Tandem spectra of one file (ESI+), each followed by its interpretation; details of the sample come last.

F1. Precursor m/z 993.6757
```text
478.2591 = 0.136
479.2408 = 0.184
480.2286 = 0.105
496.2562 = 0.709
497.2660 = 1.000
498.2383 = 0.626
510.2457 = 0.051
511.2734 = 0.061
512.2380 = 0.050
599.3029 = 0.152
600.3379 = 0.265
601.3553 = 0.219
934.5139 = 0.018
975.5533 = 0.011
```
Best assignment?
Best ion formula, uncertain: C48H101N2O14P2+. The selected precursor is its M+2 isotope peak. (p = 0.75). Retention 7.5 min.

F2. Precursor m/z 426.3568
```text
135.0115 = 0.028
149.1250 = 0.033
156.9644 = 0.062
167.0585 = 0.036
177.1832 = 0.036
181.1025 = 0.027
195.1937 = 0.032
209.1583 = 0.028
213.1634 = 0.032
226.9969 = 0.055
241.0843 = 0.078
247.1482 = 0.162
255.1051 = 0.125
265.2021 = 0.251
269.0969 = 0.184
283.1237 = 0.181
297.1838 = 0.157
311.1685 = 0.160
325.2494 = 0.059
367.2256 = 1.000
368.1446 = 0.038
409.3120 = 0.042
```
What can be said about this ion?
Best ion formula, uncertain: C25H48NO4+. This scan alone may not settle the call. Much of the strong signal is not assigned to this ion. Retention 7.6 min.

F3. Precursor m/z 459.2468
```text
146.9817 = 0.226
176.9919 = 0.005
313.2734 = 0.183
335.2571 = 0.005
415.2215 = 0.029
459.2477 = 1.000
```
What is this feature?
Tentatively C=COP(=O)(O)OCC(O)COC(=O)CCCCCCCCCCCCCCC or a related isomer (C21H41O7P, [M+Na]+). (p = 0.51). Retention 7.6 min.
Annotated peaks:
459.2477 = C21H41NaO7P+ precursor
415.2215 = C19H37NaO6P+ (C2H4O lost)
313.2734 = C19H37O3+ (C2H4NaO4P lost)
146.9817 = C2H5NaO4P+
Structure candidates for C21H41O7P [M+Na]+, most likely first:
0.25 C=COP(=O)(O)OCC(O)COC(=O)CCCCCCCCCCCCCCC
0.10 CCCCCCCCCCCCCCCC(=O)OCC(O)COP1(=O)OCCO1 (in silico)
0.65 not listed

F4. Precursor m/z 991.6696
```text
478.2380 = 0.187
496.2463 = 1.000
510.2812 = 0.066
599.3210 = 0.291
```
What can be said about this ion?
The ion is C48H101N2O14P2+. This scan alone may not settle the call. (p = 0.95). Retention 7.6 min.

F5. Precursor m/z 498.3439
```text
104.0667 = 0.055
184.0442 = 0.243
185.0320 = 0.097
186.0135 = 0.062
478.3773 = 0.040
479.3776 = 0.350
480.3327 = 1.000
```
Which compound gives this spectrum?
Best ion formula, uncertain: C27H48NO7+. This scan alone may not settle the call. (p = 0.68). Retention 7.6 min.
Annotated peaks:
480.3327 = C27H46NO6+ (H2O lost)
184.0442 = C4H10NO7+

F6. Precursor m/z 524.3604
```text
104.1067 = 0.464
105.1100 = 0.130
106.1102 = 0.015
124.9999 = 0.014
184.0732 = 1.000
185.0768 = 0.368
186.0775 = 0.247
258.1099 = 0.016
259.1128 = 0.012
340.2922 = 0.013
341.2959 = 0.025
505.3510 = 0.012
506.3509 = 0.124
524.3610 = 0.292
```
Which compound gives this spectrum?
The ion is C26H53NO7P+. Class: Glycerophospholipids. The selected precursor is its M+2 isotope peak. (p = 0.90). Retention 7.7 min.

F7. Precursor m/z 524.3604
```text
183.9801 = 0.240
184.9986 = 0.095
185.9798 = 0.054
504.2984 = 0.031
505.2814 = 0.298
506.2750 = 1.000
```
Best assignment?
Best ion formula, uncertain: C26H53NO7P+. The selected precursor is its M+2 isotope peak. Retention 7.7 min.

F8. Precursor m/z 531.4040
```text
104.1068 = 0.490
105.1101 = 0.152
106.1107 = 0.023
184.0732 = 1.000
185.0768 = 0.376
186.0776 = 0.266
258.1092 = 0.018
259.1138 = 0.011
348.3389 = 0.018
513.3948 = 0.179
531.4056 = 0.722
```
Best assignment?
Losses from the precursor: H2O to 513.3948. Small ions: 104.1068 C5H14NO+. No confident formula. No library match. Retention 7.7 min.

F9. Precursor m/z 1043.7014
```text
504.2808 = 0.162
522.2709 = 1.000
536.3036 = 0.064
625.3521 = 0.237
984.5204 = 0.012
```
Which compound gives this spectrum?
The ion is C52H105N2O14P2+. This scan alone may not settle the call. Much of the strong signal is not assigned to this ion. Retention 7.7 min.

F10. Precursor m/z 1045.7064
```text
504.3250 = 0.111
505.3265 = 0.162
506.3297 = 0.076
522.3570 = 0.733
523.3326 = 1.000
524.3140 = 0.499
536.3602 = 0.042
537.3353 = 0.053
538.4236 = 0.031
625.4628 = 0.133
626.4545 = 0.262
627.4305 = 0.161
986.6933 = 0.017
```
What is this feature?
The ion is C52H105N2O14P2+. The selected precursor is its M+2 isotope peak. Retention 7.8 min.

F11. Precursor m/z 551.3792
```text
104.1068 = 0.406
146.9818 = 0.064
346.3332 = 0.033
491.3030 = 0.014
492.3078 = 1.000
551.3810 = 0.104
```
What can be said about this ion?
Losses from the precursor: C3H9N to 492.3078. Small ions: 104.1068 C5H14NO+. No confident formula. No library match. Retention 7.8 min.

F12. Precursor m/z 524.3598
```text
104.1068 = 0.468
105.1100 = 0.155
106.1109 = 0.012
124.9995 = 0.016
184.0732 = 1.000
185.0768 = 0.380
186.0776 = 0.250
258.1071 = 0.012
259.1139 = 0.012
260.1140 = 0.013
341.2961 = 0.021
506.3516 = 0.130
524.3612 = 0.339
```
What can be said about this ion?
Best ion formula, uncertain: C26H53NO7P+. The selected precursor is its M+2 isotope peak. (p = 0.77). Retention 7.9 min.

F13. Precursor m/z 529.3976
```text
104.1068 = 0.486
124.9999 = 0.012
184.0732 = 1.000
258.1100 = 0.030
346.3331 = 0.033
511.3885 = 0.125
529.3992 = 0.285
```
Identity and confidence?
Losses from the precursor: H2O to 511.3885. Ranked ion formulas (unconfirmed): C32H53N2O4+ (89% of fragment height); C25H58N2O7P+ (100% of fragment height). Under C32H53N2O4+: assigned ions: 511.3885 C32H51N2O3+, 104.1068 C5H14NO+. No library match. Retention 7.9 min.

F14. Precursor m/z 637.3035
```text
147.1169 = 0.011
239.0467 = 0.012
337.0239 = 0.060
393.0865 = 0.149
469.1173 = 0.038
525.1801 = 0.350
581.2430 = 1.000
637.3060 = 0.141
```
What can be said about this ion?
Best ion formula, uncertain: C33H51O8P2+. Another ion of the same compound would help confirm this. (p = 0.69). Retention 8.0 min.
Annotated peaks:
637.3060 = C33H51O8P2+ precursor
581.2430 = C29H43O8P2+ (C4H8 lost)
525.1801 = C25H35O8P2+ (C8H16 lost)
393.0865 = C15H23O8P2+
337.0239 = C11H15O8P2+

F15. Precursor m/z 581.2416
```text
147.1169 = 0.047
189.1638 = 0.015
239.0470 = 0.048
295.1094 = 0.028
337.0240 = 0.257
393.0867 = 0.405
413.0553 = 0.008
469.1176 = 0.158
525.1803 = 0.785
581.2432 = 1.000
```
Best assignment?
Losses from the precursor: C4H8 to 525.1803. Small ions: 147.1169 C11H15+. Ranked ion formulas (unconfirmed): C29H43O8P2+ (100% of fragment height). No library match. Retention 8.0 min.

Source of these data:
Species: Homo sapiens
MS platform: LTQ Velos ETD
Material: blood plasma
Clinical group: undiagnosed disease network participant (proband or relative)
Method: LC-MS/MS lipidomics positive mode
Study: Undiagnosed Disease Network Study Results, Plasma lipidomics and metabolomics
